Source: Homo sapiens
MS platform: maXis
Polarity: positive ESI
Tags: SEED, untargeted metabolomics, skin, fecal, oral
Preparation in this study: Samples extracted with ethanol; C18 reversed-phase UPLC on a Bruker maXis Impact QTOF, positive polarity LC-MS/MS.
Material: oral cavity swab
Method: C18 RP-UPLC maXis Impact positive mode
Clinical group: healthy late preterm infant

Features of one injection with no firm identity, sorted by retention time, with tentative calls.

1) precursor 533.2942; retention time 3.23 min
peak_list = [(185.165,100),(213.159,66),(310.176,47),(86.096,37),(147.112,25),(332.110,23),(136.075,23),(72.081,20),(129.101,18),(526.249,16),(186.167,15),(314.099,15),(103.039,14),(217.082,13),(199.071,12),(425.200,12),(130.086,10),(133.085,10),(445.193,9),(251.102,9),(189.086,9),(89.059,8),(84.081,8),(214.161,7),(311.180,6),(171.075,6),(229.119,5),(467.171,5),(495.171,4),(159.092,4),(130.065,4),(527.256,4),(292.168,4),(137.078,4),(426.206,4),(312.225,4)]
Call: Low-mass fragments fit 103.039 C4H7O3+, 89.059 C4H9O2+, 86.096 C5H12N+, 84.081 C5H10N+, 72.081 C4H10N+. No confident formula. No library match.

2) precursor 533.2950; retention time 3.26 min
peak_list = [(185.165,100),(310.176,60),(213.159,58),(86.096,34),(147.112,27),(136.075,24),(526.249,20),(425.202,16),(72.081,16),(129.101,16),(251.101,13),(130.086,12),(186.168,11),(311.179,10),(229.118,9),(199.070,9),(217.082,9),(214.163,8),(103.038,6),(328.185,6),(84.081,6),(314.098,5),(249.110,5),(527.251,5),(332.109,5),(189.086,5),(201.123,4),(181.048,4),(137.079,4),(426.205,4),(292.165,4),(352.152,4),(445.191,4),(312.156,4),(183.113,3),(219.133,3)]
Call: Low-mass fragments fit 103.038 C4H7O3+, 86.096 C5H12N+, 84.081 C5H10N+, 72.081 C4H10N+. No confident formula. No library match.

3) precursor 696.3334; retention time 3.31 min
peak_list = [(159.091,100,"C10H11N2+"),(351.133,70),(368.160,56),(329.181,38),(171.112,38,"C8H15N2O2+"),(228.134,30,"C10H18N3O3+"),(311.171,29),(696.334,29,"C34H46N7O9+ (precursor)"),(497.250,23),(260.139,21,"C14H18N3O2+"),(487.265,21),(288.134,21,"C15H18N3O3+"),(327.144,17),(143.118,17,"C7H15N2O+"),(515.260,16),(352.136,16),(469.255,12),(369.164,12),(301.187,12,"C13H25N4O4+"),(160.094,12),(284.163,11),(312.172,11),(398.182,11),(416.192,10),(370.186,9),(230.113,9),(508.217,9),(283.176,9),(388.197,9),(678.324,8,"C34H44N7O8+"),(130.065,8,"C9H8N+"),(299.150,7),(187.086,7,"C11H11N2O+"),(345.156,7),(498.252,7),(132.081,7,"C9H10N+")]
Call: [M+H]+ of C34H45N7O9; a weak lead is CC(NC(=O)C(N)C(C)C)C(=O)NCC(=O)NC(C(=O)NC(Cc1c[nH]c2ccccc12)C(=O)NC(Cc1ccc(O)cc1)C(=O)O)C(C)O or something close to it. Likely class: Polypeptides. Estimated probability 0.52.
Chance of each structure for C34H45N7O9 [M+H]+: 41% CC(NC(=O)C(N)C(C)C)C(=O)NCC(=O)NC(C(=O)NC(Cc1c[nH]c2ccccc12)C(=O)NC(Cc1ccc(O)cc1)C(=O)O)C(C)O; 59% none of these

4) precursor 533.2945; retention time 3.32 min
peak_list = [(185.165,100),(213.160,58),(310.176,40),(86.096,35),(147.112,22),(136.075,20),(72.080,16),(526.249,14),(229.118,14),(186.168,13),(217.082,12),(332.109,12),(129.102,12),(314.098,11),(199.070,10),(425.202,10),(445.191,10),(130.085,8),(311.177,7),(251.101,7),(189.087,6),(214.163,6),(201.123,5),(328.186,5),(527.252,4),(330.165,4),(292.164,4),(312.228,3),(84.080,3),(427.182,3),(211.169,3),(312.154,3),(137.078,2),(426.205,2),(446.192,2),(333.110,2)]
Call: Ion formula probably C26H46NO8S+. What was isolated is the M+1 isotope of that ion.

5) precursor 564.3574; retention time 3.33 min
peak_list = [(133.086,100,"C6H13O3+ (piece *CCOCCOCCO)"),(89.059,60,"C4H9O2+ (piece *CCOCCO)"),(177.111,45,"C8H17O4+ (piece *CCOCCOCCOCCO)"),(249.111,27,"C14H17O4+"),(547.331,21,"C24H51O13+"),(86.096,20),(229.117,12),(201.122,11),(300.156,11),(221.138,10,"C10H21O5+ (piece *CCOCCOCCOCCOCCO)"),(173.128,10),(143.117,9),(337.104,9),(310.176,9),(166.087,9,"C9H12NO2+"),(87.043,8,"C4H7O2+"),(103.039,8,"C4H7O3+"),(209.151,8),(134.090,8),(267.159,7,"C15H23O4+"),(131.070,7,"C6H11O3+"),(365.134,7),(548.333,6),(127.111,6,"C8H15O+"),(129.102,6),(178.116,5),(303.091,5,"C9H19O11+"),(171.114,5),(265.162,5,"C12H25O6+ (piece *CCOCCOCCOCCOCCOCCO)"),(301.152,5),(323.145,5),(564.357,5,"C24H54NO13+ (precursor)"),(175.094,4),(226.121,4,"C15H16NO+"),(172.132,4,"C9H18NO2+"),(159.092,4)]
Call: Likely dodecaethylene glycol, OCCOCCOCCOCCOCCOCCOCCOCCOCCOCCOCCOCCO (C24H50O13, [M+NH4]+). Estimated probability 0.89.
Chance of each structure for C24H50O13 [M+NH4]+: 89% dodecaethylene glycol, OCCOCCOCCOCCOCCOCCOCCOCCOCCOCCOCCOCCO; 11% none of these

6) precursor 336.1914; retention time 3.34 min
peak_list = [(143.118,100,"C7H15N2O+"),(86.096,64,"C5H12N+"),(120.080,63,"C8H10N+"),(166.086,21,"C9H12NO2+"),(144.121,7),(121.084,5),(171.113,4),(87.100,4),(149.059,3),(131.049,3),(103.053,2)]
Call: [M+H]+ of C17H25N3O4; a weak lead is Gly-Leu-Phe, CC(C)CC(NC(=O)CN)C(=O)NC(Cc1ccccc1)C(=O)O or something close to it. Estimated probability 0.52.
Chance of each structure for C17H25N3O4 [M+H]+: 29% Gly-Leu-Phe, CC(C)CC(NC(=O)CN)C(=O)NC(Cc1ccccc1)C(=O)O; 3% Gly-Ile-Phe, CCC(C)C(NC(=O)CN)C(=O)NC(Cc1ccccc1)C(=O)O; 68% none of these

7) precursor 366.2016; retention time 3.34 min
peak_list = [(173.128,100,"C8H17N2O2+"),(86.096,31,"C5H12N+"),(120.081,18,"C8H10N+"),(128.107,9,"C7H14NO+"),(166.086,8,"C9H12NO2+"),(174.131,6),(201.122,3),(136.074,3),(130.066,3),(121.085,3),(279.172,2),(87.055,2)]
Call: [M+H]+ of C18H27N3O5; a weak lead is Ser-Leu-Phe, CC(C)CC(NC(=O)C(N)CO)C(=O)NC(Cc1ccccc1)C(=O)O or something close to it. Estimated probability 0.53.
Chance of each structure for C18H27N3O5 [M+H]+: 26% Ser-Leu-Phe, CC(C)CC(NC(=O)C(N)CO)C(=O)NC(Cc1ccccc1)C(=O)O; 7% Ser-Ile-Phe, CCC(C)C(NC(=O)C(N)CO)C(=O)NC(Cc1ccccc1)C(=O)O; 67% none of these

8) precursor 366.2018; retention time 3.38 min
peak_list = [(120.080,100,"C8H10N+"),(173.128,70,"C8H17N2O2+"),(186.123,39,"C8H16N3O2+"),(129.101,37,"C6H13N2O+"),(169.097,31,"C8H13N2O2+"),(166.085,29,"C9H12NO2+"),(86.096,26,"C5H12N+"),(141.103,21,"C7H13N2O+"),(281.199,12),(130.065,11,"C9H8N+"),(244.153,10,"C12H22NO4+"),(84.080,9,"C5H10N+"),(268.165,9,"C13H22N3O3+"),(121.084,8),(299.208,8),(366.197,7),(136.075,7,"C8H10NO+"),(155.116,6),(351.212,6),(174.132,6),(266.151,6),(167.070,6,"C9H11O3+"),(195.115,6,"C15H15+"),(98.097,6,"C6H12N+"),(70.066,5,"C4H8N+"),(128.108,5,"C7H14NO+"),(72.080,5,"C4H10N+"),(102.055,5,"C4H8NO2+"),(258.145,5,"C11H20N3O4+"),(197.164,5,"C11H21N2O+"),(283.177,5),(354.215,4),(254.152,4),(139.086,4,"C7H11N2O+"),(181.047,4),(240.131,4)]
Call: [M+H]+ of C18H27N3O5; a weak lead is Ser-Leu-Phe, CC(C)CC(NC(=O)C(N)CO)C(=O)NC(Cc1ccccc1)C(=O)O or something close to it. Estimated probability 0.51.
Chance of each structure for C18H27N3O5 [M+H]+: 16% Ser-Leu-Phe, CC(C)CC(NC(=O)C(N)CO)C(=O)NC(Cc1ccccc1)C(=O)O; 13% Leu-Ser-Phe, CC(C)CC(N)C(=O)NC(CO)C(=O)NC(Cc1ccccc1)C(=O)O; 4% Ser-Ile-Phe, CCC(C)C(NC(=O)C(N)CO)C(=O)NC(Cc1ccccc1)C(=O)O; 67% none of these

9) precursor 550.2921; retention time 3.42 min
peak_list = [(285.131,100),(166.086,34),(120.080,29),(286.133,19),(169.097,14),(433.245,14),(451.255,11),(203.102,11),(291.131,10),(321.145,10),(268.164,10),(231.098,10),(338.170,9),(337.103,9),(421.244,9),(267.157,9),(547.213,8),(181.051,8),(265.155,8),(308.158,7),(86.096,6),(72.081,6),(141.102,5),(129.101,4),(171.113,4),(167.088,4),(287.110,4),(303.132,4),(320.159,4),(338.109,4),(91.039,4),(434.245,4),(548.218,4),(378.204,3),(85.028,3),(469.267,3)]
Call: Low-mass fragments fit 86.096 C5H12N+, 72.081 C4H10N+. No confident formula. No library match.

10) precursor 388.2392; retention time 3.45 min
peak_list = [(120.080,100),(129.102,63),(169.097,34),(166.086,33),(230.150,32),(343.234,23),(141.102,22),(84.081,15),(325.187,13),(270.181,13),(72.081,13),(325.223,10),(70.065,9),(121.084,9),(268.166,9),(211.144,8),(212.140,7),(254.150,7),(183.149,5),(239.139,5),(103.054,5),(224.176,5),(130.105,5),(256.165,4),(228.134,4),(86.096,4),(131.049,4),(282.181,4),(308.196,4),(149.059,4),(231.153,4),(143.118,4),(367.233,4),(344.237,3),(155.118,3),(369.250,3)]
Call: Low-mass fragments fit 84.081 C5H10N+, 72.081 C4H10N+, 70.065 C4H8N+. No confident formula. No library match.

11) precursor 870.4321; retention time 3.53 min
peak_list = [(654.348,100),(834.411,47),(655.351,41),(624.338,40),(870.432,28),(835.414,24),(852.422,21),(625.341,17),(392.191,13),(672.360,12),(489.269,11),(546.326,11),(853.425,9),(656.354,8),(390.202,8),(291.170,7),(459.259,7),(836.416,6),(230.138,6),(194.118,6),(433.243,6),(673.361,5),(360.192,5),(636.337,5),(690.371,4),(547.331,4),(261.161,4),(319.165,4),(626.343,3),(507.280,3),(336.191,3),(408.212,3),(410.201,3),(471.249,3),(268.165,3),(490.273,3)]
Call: Precursor loses H2O to 852.422, 2 H2O to 834.411, C12H20O10 to 546.326. No confident formula. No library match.

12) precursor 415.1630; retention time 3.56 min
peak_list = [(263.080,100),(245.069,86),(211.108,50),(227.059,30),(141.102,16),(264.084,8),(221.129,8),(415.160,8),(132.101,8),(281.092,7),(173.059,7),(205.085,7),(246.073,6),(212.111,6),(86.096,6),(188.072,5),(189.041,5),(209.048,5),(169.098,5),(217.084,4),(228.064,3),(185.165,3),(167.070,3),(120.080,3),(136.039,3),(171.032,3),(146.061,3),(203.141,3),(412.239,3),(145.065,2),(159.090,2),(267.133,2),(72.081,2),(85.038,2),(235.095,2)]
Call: Likely metal adduct ion. Estimated probability 0.81.

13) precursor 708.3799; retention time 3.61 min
peak_list = [(654.348,100,"C34H48N5O8+"),(230.139,80),(672.359,51,"C34H50N5O9+"),(624.338,51),(655.352,42),(248.150,36),(433.244,35),(708.381,34,"C34H54N5O11+ (precursor)"),(673.362,25),(169.097,24,"C8H13N2O2+"),(309.181,23,"C16H25N2O4+"),(690.368,21,"C34H52N5O10+"),(268.164,21,"C13H22N3O3+"),(408.213,20),(625.340,19),(291.170,18,"C16H23N2O3+"),(507.280,18),(194.117,18,"C11H16NO2+"),(390.201,16),(489.270,15),(212.128,15,"C11H18NO3+"),(459.258,14),(261.160,14,"C15H21N2O2+"),(360.191,13,"C19H26N3O4+"),(265.153,12,"C14H21N2O3+"),(546.327,11),(231.141,10),(434.246,10),(656.354,9),(691.369,8),(164.106,8,"C10H14NO+"),(636.335,8),(282.181,7,"C14H24N3O3+"),(319.165,7,"C17H23N2O4+"),(365.136,7),(336.191,7,"C17H26N3O4+")]
Call: Ion formula probably C34H54N5O11+. Estimated probability 0.52.

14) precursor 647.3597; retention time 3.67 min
peak_list = [(385.171,100),(201.123,65,"C9H17N2O3+"),(403.182,61,"C16H27N4O8+"),(173.128,54,"C8H17N2O2+"),(86.096,53,"C5H12N+"),(316.150,50,"C13H22N3O6+"),(203.066,43),(498.255,27),(386.174,19),(245.186,18,"C12H25N2O3+"),(175.071,15),(516.266,14),(298.139,13,"C13H20N3O5+"),(332.218,13,"C15H30N3O5+"),(183.113,12,"C9H15N2O2+"),(404.185,12),(288.156,12,"C12H22N3O5+"),(470.261,10),(488.270,10),(367.161,9),(271.129,8),(317.153,8),(157.061,7,"C6H9N2O3+"),(499.258,7),(337.104,7),(296.197,6,"C15H26N3O3+"),(202.126,6),(270.144,6,"C12H20N3O4+"),(647.361,5,"C28H51N6O11+ (precursor)"),(384.212,5),(174.132,5),(358.160,4,"C15H24N3O7+"),(375.188,4),(132.102,4),(314.207,4),(471.251,4)]
Call: [M+H]+ of C28H50N6O11; a weak lead is CCC(C)C(NC(=O)C(CC(=O)O)NC(=O)C(N)CO)C(=O)NC(CO)C(=O)NC(CC(C)C)C(=O)NC(CC(C)C)C(=O)O or something close to it. Estimated probability 0.51.

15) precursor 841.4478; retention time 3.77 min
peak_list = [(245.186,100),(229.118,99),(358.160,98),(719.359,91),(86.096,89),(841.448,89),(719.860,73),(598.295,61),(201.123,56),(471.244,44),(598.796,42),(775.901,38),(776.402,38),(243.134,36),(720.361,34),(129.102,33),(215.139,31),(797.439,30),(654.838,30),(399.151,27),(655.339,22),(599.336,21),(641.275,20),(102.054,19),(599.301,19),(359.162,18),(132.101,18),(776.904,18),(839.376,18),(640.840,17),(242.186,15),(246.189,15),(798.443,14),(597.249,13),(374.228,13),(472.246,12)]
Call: Low-mass fragments fit 102.054 C4H8NO2+, 86.096 C5H12N+. No confident formula. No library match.

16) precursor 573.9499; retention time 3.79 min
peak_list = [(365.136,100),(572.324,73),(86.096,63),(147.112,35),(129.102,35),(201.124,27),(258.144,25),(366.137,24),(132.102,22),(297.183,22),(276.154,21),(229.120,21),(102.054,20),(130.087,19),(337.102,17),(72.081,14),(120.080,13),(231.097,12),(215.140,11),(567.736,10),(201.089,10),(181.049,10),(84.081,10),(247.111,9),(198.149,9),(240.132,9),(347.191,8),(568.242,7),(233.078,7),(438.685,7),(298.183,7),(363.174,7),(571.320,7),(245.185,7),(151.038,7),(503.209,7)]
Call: Low-mass fragments fit 102.054 C4H8NO2+, 86.096 C5H12N+, 84.081 C5H10N+, 72.081 C4H10N+. No confident formula. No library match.
